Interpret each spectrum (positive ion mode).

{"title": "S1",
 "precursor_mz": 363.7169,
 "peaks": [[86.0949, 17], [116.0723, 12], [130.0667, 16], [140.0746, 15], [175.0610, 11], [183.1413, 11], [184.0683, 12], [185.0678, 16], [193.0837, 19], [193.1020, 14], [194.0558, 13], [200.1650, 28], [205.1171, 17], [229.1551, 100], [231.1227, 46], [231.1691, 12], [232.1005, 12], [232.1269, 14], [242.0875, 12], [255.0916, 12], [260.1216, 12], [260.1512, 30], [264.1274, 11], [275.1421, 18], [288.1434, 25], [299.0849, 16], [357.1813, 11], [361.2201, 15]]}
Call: Small ions: 116.0723 C5H10NO2+, 86.0949 C5H12N+. Commonly read as 86.0949 (leucine or isoleucine immonium), though other structures fit. No confident formula. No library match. Observed at 227 s.

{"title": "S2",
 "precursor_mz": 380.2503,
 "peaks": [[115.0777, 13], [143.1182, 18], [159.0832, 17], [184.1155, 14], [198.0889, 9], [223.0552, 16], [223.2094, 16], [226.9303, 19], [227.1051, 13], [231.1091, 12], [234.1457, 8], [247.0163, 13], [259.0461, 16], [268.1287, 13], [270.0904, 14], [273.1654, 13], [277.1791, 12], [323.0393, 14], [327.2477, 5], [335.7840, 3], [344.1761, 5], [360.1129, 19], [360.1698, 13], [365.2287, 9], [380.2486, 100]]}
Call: Tentative composition C18H35N3NaO4+. Another ion of the same compound would help confirm this. Some main peaks are unassigned, so the spectrum may be mixed. Observed at 296 s.

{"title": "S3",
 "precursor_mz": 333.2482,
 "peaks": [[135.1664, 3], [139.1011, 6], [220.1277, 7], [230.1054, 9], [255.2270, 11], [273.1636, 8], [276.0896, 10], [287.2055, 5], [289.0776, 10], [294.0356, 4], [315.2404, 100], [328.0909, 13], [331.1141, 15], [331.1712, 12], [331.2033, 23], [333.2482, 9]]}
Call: Neutral losses: H2O to 315.2404. Candidate ion formulas, none certain: C15H33N4O4+, score 0.28. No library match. Observed at 344 s.

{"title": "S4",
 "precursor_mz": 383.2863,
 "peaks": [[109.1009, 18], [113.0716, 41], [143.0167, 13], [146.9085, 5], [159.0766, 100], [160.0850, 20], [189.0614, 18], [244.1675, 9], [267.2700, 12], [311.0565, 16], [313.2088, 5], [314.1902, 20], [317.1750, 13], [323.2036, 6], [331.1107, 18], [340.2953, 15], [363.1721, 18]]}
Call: Tentative composition C21H39N2O4+. A better scan would help confirm this. Estimated probability 0.77. Observed at 349 s.
Fragment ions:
109.1009 C8H13+
113.0716 C5H9N2O+
159.0766 C6H11N2O3+
267.2700 C18H35O+ loss of C3H4N2O3
313.2088 C16H29N2O4+ loss of C5H10

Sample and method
Sample origin: Staphylococcus epidermidis
Instrument: maXis
Setting: healthy human skin isolate
Material: bacterial culture supernatant extract
Medium: Tryptic Soy Broth
Extract: methanol
Data set: Staphylococcus healthy skin isolates
MassIVE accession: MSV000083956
